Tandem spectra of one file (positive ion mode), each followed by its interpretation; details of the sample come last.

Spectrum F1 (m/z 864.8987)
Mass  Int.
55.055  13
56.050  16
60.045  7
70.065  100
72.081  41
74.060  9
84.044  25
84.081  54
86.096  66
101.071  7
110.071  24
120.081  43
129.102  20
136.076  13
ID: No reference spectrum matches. No formula scored well. Small ions: 136.076 C8H10NO+, 110.071 C5H8N3+, 101.071 C4H9N2O+, 86.096 C5H12N+, 84.081 C5H10N+, 84.044 C4H6NO+, 74.060 C3H8NO+, 72.081 C4H10N+, 70.065 C4H8N+, 60.045 C2H6NO+, 56.050 C3H6N+, 55.055 C4H7+. Possible markers: 110.071 (histidine immonium), 86.096 (leucine or isoleucine immonium), 84.081 (lysine or pipecolate immonium). It comes off at 319 s.

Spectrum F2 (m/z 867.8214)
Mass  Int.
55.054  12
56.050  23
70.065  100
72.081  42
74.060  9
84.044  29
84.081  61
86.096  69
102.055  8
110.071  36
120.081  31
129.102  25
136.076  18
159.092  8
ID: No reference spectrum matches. No formula scored well. Small ions: 159.092 C10H11N2+, 136.076 C8H10NO+, 110.071 C5H8N3+, 102.055 C4H8NO2+, 86.096 C5H12N+, 84.081 C5H10N+, 84.044 C4H6NO+, 74.060 C3H8NO+, 72.081 C4H10N+, 70.065 C4H8N+, 56.050 C3H6N+, 55.054 C4H7+. Possible markers: 136.076 (tyrosine immonium), 110.071 (histidine immonium), 86.096 (leucine or isoleucine immonium). It comes off at 316 s.

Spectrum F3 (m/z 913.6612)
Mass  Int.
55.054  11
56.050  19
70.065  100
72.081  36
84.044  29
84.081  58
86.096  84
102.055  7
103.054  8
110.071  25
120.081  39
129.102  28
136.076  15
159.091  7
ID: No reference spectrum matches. No formula scored well. Small ions: 159.091 C10H11N2+, 136.076 C8H10NO+, 110.071 C5H8N3+, 103.054 C8H7+, 102.055 C4H8NO2+, 86.096 C5H12N+, 84.081 C5H10N+, 84.044 C4H6NO+, 72.081 C4H10N+, 70.065 C4H8N+, 56.050 C3H6N+, 55.054 C4H7+. Possible markers: 110.071 (histidine immonium), 86.096 (leucine or isoleucine immonium), 84.081 (lysine or pipecolate immonium). It comes off at 317 s.

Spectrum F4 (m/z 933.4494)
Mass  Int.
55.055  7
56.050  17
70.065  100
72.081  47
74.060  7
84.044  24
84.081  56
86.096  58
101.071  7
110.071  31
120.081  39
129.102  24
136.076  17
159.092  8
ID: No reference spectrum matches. No formula scored well. Small ions: 159.092 C10H11N2+, 136.076 C8H10NO+, 110.071 C5H8N3+, 101.071 C4H9N2O+, 86.096 C5H12N+, 84.081 C5H10N+, 84.044 C4H6NO+, 74.060 C3H8NO+, 72.081 C4H10N+, 70.065 C4H8N+, 56.050 C3H6N+, 55.055 C4H7+. Possible markers: 136.076 (tyrosine immonium), 110.071 (histidine immonium), 86.096 (leucine or isoleucine immonium). It comes off at 317 s.

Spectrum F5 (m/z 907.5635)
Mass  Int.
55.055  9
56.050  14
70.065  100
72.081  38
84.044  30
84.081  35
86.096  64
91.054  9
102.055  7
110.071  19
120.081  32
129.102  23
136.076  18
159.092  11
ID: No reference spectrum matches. No formula scored well. Small ions: 159.092 C10H11N2+, 136.076 C8H10NO+, 110.071 C5H8N3+, 102.055 C4H8NO2+, 91.054 C7H7+, 86.096 C5H12N+, 84.081 C5H10N+, 84.044 C4H6NO+, 72.081 C4H10N+, 70.065 C4H8N+, 56.050 C3H6N+, 55.055 C4H7+. Possible markers: 136.076 (tyrosine immonium), 110.071 (histidine immonium), 86.096 (leucine or isoleucine immonium). It comes off at 318 s.

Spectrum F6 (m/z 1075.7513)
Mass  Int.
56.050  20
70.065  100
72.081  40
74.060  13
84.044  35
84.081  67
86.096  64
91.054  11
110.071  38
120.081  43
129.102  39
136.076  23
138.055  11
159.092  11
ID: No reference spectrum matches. No formula scored well. Small ions: 159.092 C10H11N2+, 138.055 C7H8NO2+, 136.076 C8H10NO+, 110.071 C5H8N3+, 91.054 C7H7+, 86.096 C5H12N+, 84.081 C5H10N+, 84.044 C4H6NO+, 74.060 C3H8NO+, 72.081 C4H10N+, 70.065 C4H8N+, 56.050 C3H6N+. Possible markers: 136.076 (tyrosine immonium), 110.071 (histidine immonium), 86.096 (leucine or isoleucine immonium). It comes off at 318 s.

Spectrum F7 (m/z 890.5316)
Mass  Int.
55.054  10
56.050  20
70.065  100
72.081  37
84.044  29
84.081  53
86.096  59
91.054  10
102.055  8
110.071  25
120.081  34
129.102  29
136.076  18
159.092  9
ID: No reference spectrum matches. No formula scored well. Small ions: 159.092 C10H11N2+, 136.076 C8H10NO+, 110.071 C5H8N3+, 102.055 C4H8NO2+, 91.054 C7H7+, 86.096 C5H12N+, 84.081 C5H10N+, 84.044 C4H6NO+, 72.081 C4H10N+, 70.065 C4H8N+, 56.050 C3H6N+, 55.054 C4H7+. Possible markers: 136.076 (tyrosine immonium), 110.071 (histidine immonium), 86.096 (leucine or isoleucine immonium). It comes off at 320 s.

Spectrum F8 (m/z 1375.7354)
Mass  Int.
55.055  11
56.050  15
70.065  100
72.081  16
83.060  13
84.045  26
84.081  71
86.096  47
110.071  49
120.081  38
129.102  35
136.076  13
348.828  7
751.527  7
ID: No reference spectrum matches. No formula scored well. Small ions: 136.076 C8H10NO+, 110.071 C5H8N3+, 86.096 C5H12N+, 84.081 C5H10N+, 84.045 C4H6NO+, 83.060 C4H7N2+, 72.081 C4H10N+, 70.065 C4H8N+, 56.050 C3H6N+, 55.055 C4H7+. Possible markers: 110.071 (histidine immonium), 86.096 (leucine or isoleucine immonium), 84.081 (lysine or pipecolate immonium). It comes off at 322 s.

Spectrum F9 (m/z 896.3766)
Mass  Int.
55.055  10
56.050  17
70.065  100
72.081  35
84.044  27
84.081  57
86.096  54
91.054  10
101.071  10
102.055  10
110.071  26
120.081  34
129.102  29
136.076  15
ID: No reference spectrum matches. No formula scored well. Small ions: 136.076 C8H10NO+, 110.071 C5H8N3+, 102.055 C4H8NO2+, 101.071 C4H9N2O+, 91.054 C7H7+, 86.096 C5H12N+, 84.081 C5H10N+, 84.044 C4H6NO+, 72.081 C4H10N+, 70.065 C4H8N+, 56.050 C3H6N+, 55.055 C4H7+. Possible markers: 136.076 (tyrosine immonium), 110.071 (histidine immonium), 86.096 (leucine or isoleucine immonium). It comes off at 322 s.

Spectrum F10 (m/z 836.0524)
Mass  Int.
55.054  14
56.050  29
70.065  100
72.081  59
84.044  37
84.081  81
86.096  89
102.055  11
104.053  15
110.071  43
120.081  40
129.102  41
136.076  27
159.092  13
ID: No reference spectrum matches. No formula scored well. Small ions: 159.092 C10H11N2+, 136.076 C8H10NO+, 110.071 C5H8N3+, 102.055 C4H8NO2+, 86.096 C5H12N+, 84.081 C5H10N+, 84.044 C4H6NO+, 72.081 C4H10N+, 70.065 C4H8N+, 56.050 C3H6N+, 55.054 C4H7+. Possible markers: 136.076 (tyrosine immonium), 110.071 (histidine immonium), 86.096 (leucine or isoleucine immonium). It comes off at 318 s.

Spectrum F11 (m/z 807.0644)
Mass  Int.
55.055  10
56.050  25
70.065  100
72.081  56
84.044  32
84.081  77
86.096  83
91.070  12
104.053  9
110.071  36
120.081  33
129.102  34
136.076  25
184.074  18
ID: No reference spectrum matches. No formula scored well. Small ions: 110.071 C5H8N3+, 86.096 C5H12N+, 84.081 C5H10N+, 84.044 C4H6NO+, 72.081 C4H10N+, 70.065 C4H8N+, 56.050 C3H6N+, 55.055 C4H7+. Possible markers: 110.071 (histidine immonium), 84.081 (lysine or pipecolate immonium), 84.044 (glutamate or glutamine fragment). It comes off at 319 s.

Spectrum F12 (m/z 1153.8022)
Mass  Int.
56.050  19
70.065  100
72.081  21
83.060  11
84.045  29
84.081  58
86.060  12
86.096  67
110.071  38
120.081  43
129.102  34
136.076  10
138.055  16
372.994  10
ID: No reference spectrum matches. No formula scored well. Small ions: 138.055 C7H8NO2+, 136.076 C8H10NO+, 110.071 C5H8N3+, 86.096 C5H12N+, 86.060 C4H8NO+, 84.081 C5H10N+, 84.045 C4H6NO+, 83.060 C4H7N2+, 72.081 C4H10N+, 70.065 C4H8N+, 56.050 C3H6N+. Possible markers: 110.071 (histidine immonium), 86.096 (leucine or isoleucine immonium), 84.081 (lysine or pipecolate immonium). It comes off at 320 s.

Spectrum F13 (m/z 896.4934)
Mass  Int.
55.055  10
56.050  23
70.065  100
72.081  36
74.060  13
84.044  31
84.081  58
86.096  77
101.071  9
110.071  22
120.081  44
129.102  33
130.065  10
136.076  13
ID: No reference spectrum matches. No formula scored well. Small ions: 136.076 C8H10NO+, 130.065 C9H8N+, 110.071 C5H8N3+, 101.071 C4H9N2O+, 86.096 C5H12N+, 84.081 C5H10N+, 84.044 C4H6NO+, 74.060 C3H8NO+, 72.081 C4H10N+, 70.065 C4H8N+, 56.050 C3H6N+, 55.055 C4H7+. Possible markers: 110.071 (histidine immonium), 86.096 (leucine or isoleucine immonium), 84.081 (lysine or pipecolate immonium). It comes off at 319 s.

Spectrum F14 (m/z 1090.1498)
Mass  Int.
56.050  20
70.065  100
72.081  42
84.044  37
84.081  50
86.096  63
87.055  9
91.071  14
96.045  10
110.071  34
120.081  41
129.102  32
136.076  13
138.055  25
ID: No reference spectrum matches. No formula scored well. Small ions: 138.055 C7H8NO2+, 136.076 C8H10NO+, 110.071 C5H8N3+, 96.045 C5H6NO+, 87.055 C3H7N2O+, 86.096 C5H12N+, 84.081 C5H10N+, 84.044 C4H6NO+, 72.081 C4H10N+, 70.065 C4H8N+, 56.050 C3H6N+. Possible markers: 110.071 (histidine immonium), 86.096 (leucine or isoleucine immonium), 84.081 (lysine or pipecolate immonium). It comes off at 318 s.

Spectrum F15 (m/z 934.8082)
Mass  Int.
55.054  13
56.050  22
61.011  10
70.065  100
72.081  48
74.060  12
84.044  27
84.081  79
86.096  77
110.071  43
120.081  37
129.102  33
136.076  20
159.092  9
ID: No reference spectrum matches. No formula scored well. Small ions: 159.092 C10H11N2+, 136.076 C8H10NO+, 110.071 C5H8N3+, 86.096 C5H12N+, 84.081 C5H10N+, 84.044 C4H6NO+, 74.060 C3H8NO+, 72.081 C4H10N+, 70.065 C4H8N+, 56.050 C3H6N+, 55.054 C4H7+. Possible markers: 136.076 (tyrosine immonium), 110.071 (histidine immonium), 86.096 (leucine or isoleucine immonium). It comes off at 322 s.

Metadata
Source: Mus musculus
MS platform: Q Exactive
Preparation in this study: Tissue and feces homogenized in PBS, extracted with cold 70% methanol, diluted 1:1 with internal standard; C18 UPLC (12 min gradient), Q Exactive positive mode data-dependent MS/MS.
Extract: 70% methanol
Material: liver
Project: BAAT knockout mouse metabolome
